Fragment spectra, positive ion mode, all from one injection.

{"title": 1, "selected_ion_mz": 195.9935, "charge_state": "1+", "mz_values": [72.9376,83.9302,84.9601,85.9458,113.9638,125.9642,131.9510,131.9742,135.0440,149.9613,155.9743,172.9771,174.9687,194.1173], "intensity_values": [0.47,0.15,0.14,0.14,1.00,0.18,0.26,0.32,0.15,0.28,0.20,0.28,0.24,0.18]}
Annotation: Likely inorganic or metal-containing ion. RT = 6.5 min

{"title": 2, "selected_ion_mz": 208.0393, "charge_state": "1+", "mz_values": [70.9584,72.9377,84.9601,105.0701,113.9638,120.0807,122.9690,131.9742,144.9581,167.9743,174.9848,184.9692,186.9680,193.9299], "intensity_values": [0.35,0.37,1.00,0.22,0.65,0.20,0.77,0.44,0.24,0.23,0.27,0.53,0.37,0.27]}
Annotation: Likely inorganic or metal-containing ion. RT = 6.5 min

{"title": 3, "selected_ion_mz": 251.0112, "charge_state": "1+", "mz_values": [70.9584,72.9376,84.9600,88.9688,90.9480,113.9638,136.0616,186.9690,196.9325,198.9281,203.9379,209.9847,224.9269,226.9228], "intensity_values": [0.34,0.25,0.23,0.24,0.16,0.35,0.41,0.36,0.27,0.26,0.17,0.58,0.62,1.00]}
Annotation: Likely inorganic or metal-containing ion. RT = 6.5 min

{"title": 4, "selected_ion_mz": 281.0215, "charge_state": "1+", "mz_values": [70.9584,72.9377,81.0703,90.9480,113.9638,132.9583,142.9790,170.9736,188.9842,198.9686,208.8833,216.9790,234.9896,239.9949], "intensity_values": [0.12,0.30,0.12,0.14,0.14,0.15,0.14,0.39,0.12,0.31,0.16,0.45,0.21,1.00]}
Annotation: Likely inorganic or metal-containing ion. RT = 6.5 min

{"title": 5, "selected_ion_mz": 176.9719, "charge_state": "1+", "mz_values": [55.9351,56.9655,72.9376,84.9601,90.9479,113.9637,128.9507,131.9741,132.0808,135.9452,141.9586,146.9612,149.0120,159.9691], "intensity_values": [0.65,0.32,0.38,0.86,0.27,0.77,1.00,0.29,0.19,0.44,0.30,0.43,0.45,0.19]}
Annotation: Likely inorganic or metal-containing ion. RT = 6.5 min

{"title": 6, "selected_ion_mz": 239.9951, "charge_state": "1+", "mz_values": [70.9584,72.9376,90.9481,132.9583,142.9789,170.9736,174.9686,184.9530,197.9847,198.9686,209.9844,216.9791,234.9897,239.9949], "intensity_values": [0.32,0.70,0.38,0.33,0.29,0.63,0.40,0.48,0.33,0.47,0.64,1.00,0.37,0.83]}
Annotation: Likely inorganic or metal-containing ion. RT = 6.5 min

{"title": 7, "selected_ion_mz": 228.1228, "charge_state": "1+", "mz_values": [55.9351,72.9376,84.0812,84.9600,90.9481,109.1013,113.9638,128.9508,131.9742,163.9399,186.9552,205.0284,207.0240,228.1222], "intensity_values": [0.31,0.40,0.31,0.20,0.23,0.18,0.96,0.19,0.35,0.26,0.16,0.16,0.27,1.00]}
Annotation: Ion formula probably C11H18NO4+. This scan alone may not settle the call. Some main peaks are unassigned, so the spectrum may be mixed. RT = 6.5 min

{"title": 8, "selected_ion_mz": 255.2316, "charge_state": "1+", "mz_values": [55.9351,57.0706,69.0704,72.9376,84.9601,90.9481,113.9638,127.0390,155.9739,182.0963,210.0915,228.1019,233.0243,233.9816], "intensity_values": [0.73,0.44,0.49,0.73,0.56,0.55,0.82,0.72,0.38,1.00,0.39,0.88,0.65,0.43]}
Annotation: Small ions: 69.0704 C5H9+, 57.0706 C4H9+. RT = 6.5 min

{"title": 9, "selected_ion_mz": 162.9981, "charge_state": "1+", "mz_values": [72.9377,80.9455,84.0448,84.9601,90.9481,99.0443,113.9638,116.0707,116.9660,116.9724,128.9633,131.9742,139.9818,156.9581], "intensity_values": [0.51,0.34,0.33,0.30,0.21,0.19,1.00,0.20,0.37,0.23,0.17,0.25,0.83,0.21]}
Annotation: Likely inorganic or metal-containing ion. This scan alone may not settle the call. RT = 6.5 min

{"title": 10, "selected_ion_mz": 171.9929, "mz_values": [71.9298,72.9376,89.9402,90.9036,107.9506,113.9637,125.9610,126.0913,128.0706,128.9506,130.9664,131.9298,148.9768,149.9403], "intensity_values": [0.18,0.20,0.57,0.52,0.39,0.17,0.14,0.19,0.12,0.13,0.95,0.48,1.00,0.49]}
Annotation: Likely inorganic or metal-containing ion. RT = 6.5 min

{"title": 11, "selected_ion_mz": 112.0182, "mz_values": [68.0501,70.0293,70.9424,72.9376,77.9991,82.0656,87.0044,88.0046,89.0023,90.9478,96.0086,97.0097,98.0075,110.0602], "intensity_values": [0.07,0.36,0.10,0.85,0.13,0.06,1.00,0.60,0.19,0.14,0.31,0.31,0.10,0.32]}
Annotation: No confident match or formula. RT = 6.5 min

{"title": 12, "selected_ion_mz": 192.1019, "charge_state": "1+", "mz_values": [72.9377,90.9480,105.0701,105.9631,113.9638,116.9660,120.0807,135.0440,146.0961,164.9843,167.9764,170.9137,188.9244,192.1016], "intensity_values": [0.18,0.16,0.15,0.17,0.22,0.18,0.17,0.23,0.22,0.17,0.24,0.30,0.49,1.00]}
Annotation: Ion formula probably C11H14NO2+. Another ion of the same compound would help confirm this. Some main peaks are unassigned, so the spectrum may be mixed. RT = 6.6 min

{"title": 13, "selected_ion_mz": 116.0708, "mz_values": [55.0549,59.0498,68.0499,70.0657,71.0690,72.0813,72.9377,74.9381,87.0444,113.9638,114.0551,114.0664,114.0915,116.0707], "intensity_values": [0.04,0.06,0.02,1.00,0.04,0.34,0.04,0.03,0.10,0.03,0.02,0.03,0.02,0.22], "label": ["","C3H7O+","","C4H8N+","","C4H10N+","","","C4H7O2+","","","","","precursor"]}
Annotation: Tentatively Proline, O=C(O)C1CCCN1 (C5H9NO2, [M+H]+). Likely class: Carboxylic acids and derivatives. RT = 6.6 min.
Chance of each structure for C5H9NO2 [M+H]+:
  Proline, O=C(O)C1CCCN1: 0.68
  2-imino-3-methylbutanoic acid, CC(C)C(=N)C(=O)O: 0.04
  2-(prop-1-enylamino)acetic acid, CC=CNCC(=O)O: 0.03
  none of these: 0.25

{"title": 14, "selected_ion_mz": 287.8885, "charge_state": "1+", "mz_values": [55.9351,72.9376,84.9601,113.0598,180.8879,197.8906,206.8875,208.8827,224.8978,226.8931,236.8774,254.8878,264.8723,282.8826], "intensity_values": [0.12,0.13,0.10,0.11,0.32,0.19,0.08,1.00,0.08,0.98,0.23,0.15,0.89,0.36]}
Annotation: Likely inorganic or metal-containing ion. RT = 6.6 min

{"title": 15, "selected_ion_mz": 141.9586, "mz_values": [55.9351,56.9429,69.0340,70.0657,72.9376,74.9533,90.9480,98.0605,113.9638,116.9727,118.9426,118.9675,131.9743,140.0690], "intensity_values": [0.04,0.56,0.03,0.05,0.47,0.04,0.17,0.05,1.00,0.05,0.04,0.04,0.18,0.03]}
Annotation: Likely inorganic or metal-containing ion. RT = 6.6 min

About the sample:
Organism or sample type: Mus musculus
Instrument: Q Exactive Plus
Preparation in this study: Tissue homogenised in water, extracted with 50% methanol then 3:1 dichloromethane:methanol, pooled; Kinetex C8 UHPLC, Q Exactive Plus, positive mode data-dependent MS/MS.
Time: 17 days after infection
Strain: C3H/HeJ
Health: acute Chagas disease
Material: liver
Method: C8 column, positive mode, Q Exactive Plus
Treatment: infected, vehicle (water)
Data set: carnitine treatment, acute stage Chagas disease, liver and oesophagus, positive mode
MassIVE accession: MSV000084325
